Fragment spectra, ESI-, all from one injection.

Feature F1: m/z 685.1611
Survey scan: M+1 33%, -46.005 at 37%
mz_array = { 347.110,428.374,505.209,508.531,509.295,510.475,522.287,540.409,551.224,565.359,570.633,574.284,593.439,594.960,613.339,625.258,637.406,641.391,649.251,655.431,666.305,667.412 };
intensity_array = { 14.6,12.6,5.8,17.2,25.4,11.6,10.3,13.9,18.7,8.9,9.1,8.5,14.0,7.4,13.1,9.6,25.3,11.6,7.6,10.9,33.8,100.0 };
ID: Best ion formula, uncertain: C29H33O19-. A better scan would help confirm this. Some main peaks are unassigned, so the spectrum may be mixed. RT 36.4 min. Collision energy 35.

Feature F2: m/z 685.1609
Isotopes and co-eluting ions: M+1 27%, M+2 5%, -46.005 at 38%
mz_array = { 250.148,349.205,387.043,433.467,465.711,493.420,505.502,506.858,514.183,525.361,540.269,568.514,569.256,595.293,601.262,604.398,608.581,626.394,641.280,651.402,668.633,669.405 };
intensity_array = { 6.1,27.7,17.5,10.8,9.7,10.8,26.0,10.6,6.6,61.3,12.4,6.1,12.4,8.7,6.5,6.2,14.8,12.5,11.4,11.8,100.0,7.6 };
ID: Best ion formula, uncertain: C29H33O19-. Some main peaks are unassigned, so the spectrum may be mixed. RT 36.7 min. Collision energy 35.

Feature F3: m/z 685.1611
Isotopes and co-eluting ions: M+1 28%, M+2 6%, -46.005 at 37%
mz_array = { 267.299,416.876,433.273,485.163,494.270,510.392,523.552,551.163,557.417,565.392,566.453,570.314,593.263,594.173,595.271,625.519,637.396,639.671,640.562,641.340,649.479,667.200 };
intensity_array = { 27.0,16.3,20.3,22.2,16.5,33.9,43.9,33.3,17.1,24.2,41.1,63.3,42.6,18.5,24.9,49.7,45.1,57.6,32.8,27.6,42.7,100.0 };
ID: Best ion formula, uncertain: C29H33O19-. Some main peaks are unassigned, so the spectrum may be mixed. RT 36.5 min. Collision energy 35.

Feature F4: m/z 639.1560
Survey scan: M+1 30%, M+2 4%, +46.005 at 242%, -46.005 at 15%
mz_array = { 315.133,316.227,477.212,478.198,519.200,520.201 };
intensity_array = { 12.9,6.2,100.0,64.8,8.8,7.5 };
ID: Best ion formula, uncertain: C28H31O17-. Another ion of the same compound would help confirm this. Some main peaks are unassigned, so the spectrum may be mixed. RT 36.6 min. Collision energy 35.

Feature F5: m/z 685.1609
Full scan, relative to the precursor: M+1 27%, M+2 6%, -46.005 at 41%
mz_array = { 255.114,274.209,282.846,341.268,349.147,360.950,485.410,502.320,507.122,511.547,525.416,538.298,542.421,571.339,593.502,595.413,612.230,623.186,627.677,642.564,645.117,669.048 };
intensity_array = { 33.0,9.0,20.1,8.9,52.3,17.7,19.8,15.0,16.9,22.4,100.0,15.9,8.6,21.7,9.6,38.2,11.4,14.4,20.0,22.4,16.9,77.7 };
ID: Best ion formula, uncertain: C29H33O19-. Some main peaks are unassigned, so the spectrum may be mixed. RT 36.7 min. Collision energy 35.

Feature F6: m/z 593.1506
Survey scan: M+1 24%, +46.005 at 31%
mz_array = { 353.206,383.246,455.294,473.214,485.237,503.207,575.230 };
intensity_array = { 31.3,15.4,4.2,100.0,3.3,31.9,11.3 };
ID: Best ion formula, uncertain: C27H29O15-. A better scan would help confirm this. Some main peaks are unassigned, so the spectrum may be mixed. RT 36.7 min. Collision energy 35.

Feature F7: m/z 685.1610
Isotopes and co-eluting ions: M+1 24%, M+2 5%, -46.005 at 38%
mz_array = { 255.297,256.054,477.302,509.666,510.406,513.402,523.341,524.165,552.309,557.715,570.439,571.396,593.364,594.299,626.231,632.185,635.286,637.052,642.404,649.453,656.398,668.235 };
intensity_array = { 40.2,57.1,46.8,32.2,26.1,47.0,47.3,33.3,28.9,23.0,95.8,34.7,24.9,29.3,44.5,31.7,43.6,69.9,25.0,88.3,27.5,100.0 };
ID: Best ion formula, uncertain: C29H33O19-. Some main peaks are unassigned, so the spectrum may be mixed. RT 36.5 min. Collision energy 35.

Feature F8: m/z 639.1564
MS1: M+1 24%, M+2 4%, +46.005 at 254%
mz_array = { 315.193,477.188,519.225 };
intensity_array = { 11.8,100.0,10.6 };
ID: Best ion formula, uncertain: C28H31O17-. Another ion of the same compound would help confirm this. Some main peaks are unassigned, so the spectrum may be mixed. RT 36.5 min. Collision energy 35.

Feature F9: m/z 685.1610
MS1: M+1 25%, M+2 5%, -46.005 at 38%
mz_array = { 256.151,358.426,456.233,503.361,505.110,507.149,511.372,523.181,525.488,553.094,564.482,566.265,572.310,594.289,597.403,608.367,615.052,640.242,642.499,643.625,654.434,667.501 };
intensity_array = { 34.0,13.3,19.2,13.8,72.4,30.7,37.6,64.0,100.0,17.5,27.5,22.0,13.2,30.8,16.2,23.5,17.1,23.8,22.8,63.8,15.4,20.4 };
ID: Best ion formula, uncertain: C29H33O19-. A better scan would help confirm this. Some main peaks are unassigned, so the spectrum may be mixed. RT 36.6 min. Collision energy 35.

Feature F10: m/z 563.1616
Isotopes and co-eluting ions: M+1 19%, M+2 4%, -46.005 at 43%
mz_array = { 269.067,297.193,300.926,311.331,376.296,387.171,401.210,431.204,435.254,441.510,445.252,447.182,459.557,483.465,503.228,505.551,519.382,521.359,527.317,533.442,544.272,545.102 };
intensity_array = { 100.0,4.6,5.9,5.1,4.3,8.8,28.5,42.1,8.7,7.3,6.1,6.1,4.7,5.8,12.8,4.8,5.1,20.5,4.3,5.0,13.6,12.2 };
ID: Best ion formula, uncertain: C23H31O16-. Some main peaks are unassigned, so the spectrum may be mixed. RT 36.6 min. Collision energy 35.

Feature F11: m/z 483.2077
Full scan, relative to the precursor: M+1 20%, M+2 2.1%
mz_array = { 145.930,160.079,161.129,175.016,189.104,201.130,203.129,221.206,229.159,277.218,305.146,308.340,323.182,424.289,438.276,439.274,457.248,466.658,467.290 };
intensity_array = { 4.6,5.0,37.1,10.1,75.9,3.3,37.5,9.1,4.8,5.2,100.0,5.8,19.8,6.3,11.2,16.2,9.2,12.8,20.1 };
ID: Best ion formula, uncertain: C20H35O13-. A better scan would help confirm this. Some main peaks are unassigned, so the spectrum may be mixed. RT 36.4 min. Collision energy 35.

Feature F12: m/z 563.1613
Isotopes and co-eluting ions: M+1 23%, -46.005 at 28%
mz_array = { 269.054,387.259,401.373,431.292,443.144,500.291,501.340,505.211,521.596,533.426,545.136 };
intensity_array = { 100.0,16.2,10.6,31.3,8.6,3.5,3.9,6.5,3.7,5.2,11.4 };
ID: Best ion formula, uncertain: C23H31O16-. A better scan would help confirm this. RT 36.6 min. Collision energy 35.

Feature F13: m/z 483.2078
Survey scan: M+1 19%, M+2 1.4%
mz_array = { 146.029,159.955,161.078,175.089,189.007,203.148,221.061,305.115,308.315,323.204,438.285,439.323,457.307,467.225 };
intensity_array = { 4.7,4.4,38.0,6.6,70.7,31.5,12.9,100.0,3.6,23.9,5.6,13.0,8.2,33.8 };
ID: Ion formula C20H35O13-; adduct and structure open. A better scan would help confirm this. Some main peaks are unassigned, so the spectrum may be mixed. RT 36.5 min. Collision energy 35.

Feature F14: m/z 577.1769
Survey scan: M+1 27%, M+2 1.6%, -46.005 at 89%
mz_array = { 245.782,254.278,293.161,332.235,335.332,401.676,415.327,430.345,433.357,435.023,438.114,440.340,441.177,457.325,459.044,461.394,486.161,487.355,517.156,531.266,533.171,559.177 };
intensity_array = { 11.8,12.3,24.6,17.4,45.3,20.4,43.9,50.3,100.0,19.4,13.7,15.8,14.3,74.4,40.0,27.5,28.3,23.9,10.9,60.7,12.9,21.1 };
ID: Best ion formula, uncertain: C24H33O16-. Some main peaks are unassigned, so the spectrum may be mixed. RT 36.7 min. Collision energy 35.

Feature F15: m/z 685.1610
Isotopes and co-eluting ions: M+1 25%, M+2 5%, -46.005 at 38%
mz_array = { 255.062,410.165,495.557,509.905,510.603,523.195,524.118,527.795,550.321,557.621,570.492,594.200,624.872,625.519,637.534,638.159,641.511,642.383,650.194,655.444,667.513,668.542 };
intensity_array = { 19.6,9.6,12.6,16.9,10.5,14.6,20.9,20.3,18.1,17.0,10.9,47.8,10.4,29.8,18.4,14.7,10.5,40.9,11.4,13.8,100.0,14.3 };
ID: Best ion formula, uncertain: C29H33O19-. A better scan would help confirm this. Some main peaks are unassigned, so the spectrum may be mixed. RT 36.6 min. Collision energy 35.

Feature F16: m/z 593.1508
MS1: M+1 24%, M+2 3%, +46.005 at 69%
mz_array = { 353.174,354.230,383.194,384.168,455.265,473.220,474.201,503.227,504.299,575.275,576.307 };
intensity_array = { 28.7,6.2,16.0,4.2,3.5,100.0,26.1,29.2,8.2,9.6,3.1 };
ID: Best ion formula, uncertain: C27H29O15-. A better scan would help confirm this. Some main peaks are unassigned, so the spectrum may be mixed. RT 36.7 min. Collision energy 35.

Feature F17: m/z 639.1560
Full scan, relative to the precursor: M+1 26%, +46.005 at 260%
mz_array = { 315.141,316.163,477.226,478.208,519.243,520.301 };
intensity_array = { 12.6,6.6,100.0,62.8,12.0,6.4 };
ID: Best ion formula, uncertain: C28H31O17-. Another ion of the same compound would help confirm this. Some main peaks are unassigned, so the spectrum may be mixed. RT 36.6 min. Collision energy 35.

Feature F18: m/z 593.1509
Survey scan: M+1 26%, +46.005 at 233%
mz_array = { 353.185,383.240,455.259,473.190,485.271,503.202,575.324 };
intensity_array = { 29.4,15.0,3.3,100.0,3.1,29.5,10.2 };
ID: Best ion formula, uncertain: C27H29O15-. A better scan would help confirm this. Some main peaks are unassigned, so the spectrum may be mixed. RT 36.6 min. Collision energy 35.

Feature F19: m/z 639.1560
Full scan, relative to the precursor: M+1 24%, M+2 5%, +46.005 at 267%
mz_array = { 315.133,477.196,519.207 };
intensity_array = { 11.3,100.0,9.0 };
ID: Best ion formula, uncertain: C28H31O17-. Another ion of the same compound would help confirm this. Some main peaks are unassigned, so the spectrum may be mixed. RT 36.5 min. Collision energy 35.

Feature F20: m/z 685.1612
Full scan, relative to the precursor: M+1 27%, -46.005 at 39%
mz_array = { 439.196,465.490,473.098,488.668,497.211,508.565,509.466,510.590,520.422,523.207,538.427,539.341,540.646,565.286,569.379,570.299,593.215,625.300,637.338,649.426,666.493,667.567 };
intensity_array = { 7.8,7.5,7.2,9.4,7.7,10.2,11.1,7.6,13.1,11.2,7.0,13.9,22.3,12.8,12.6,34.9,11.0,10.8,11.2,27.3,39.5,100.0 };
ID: Best ion formula, uncertain: C29H33O19-. A better scan would help confirm this. Some main peaks are unassigned, so the spectrum may be mixed. RT 36.5 min. Collision energy 35.

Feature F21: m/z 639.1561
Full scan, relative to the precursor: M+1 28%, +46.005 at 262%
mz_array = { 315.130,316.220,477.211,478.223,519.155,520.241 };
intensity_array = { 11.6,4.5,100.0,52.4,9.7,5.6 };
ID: Best ion formula, uncertain: C28H31O17-. Another ion of the same compound would help confirm this. Some main peaks are unassigned, so the spectrum may be mixed. RT 36.6 min. Collision energy 35.

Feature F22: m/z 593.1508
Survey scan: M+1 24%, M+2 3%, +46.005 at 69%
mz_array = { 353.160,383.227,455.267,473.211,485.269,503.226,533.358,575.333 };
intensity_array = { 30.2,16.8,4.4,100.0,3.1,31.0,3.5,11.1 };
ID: Best ion formula, uncertain: C27H29O15-. A better scan would help confirm this. Some main peaks are unassigned, so the spectrum may be mixed. RT 36.7 min. Collision energy 35.

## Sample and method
Listed for the study as a whole: Petroselinum crispum, blank sample
Mass spectrometer: LTQ-FT (Thermo Fisher Scientific)
Sample metadata: organism: Petroselinum crispum; tissue: shoot; treatment: cultivation shelf grown
Study: LC-MS analysis of parsley
